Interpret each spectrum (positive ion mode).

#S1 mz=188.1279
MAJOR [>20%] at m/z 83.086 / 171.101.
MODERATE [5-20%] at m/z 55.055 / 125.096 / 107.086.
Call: C9H18NO3+; most likely C9H14O3 as [M+NH4]+. No structure assigned. Elutes at 3.7 min.
Annotated peaks: m/z 171.101 C9H15O3+; m/z 125.096 C8H13O+; m/z 107.086 C8H11+; m/z 83.086 C6H11+; m/z 55.055 C4H7+

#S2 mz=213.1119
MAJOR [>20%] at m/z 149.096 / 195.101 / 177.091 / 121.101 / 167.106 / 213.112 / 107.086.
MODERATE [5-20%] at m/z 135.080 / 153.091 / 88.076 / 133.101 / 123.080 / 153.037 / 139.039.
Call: C11H17O4+; most likely C11H16O4 as [M+H]+. No structure assigned. Elutes at 3.7 min.
Annotated peaks: m/z 213.112 C11H17O4+ (precursor); m/z 195.101 C11H15O3+; m/z 177.091 C11H13O2+; m/z 167.106 C10H15O2+; m/z 153.091 C9H13O2+; m/z 149.096 C10H13O+; m/z 139.039 C7H7O3+; m/z 135.080 C9H11O+; m/z 133.101 C10H13+; m/z 123.080 C8H11O+; m/z 121.101 C9H13+; m/z 107.086 C8H11+

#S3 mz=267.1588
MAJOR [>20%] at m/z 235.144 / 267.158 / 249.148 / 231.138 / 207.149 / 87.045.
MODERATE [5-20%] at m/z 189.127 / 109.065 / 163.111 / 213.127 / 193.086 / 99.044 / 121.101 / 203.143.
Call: C15H23O4+; most likely C15H22O4 as [M+H]+. No structure assigned. Elutes at 3.7 min.
Annotated peaks: m/z 267.158 C15H23O4+ (precursor); m/z 249.148 C15H21O3+; m/z 231.138 C15H19O2+; m/z 213.127 C15H17O+; m/z 203.143 C14H19O+; m/z 193.086 C11H13O3+; m/z 189.127 C13H17O+; m/z 163.111 C11H15O+; m/z 121.101 C9H13+; m/z 109.065 C7H9O+; m/z 99.044 C5H7O2+; m/z 87.045 C4H7O2+

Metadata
Source given for the study: environmental samples
MS platform: QExactive+
Study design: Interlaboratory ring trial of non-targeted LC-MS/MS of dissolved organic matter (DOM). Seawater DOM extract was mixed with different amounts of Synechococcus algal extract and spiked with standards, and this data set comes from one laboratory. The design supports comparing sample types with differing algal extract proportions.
Treatment: algal extract only
Material: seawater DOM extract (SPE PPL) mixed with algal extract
Dataset: DOM LCMS Interlab Ring Trial - Lab 9
MassIVE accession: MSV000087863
